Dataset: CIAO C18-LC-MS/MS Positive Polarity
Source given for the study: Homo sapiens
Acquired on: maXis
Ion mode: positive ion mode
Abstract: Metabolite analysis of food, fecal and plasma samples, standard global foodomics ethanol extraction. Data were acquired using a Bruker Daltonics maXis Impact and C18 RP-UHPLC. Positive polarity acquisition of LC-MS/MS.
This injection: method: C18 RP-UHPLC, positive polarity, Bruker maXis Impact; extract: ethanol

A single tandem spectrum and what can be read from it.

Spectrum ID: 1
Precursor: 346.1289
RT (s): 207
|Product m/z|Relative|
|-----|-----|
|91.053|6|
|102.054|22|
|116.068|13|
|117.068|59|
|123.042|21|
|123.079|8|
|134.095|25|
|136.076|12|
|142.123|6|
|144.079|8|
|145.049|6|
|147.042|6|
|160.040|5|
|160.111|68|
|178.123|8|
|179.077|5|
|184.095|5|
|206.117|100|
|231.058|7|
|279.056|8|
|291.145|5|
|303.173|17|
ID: Fragments with one fitting formula: 144.079 C10H10N+, 134.095 C9H12N+, 117.068 C9H9+, 102.054 C4H8NO2+, 91.053 C7H7+. No formula scored well. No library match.
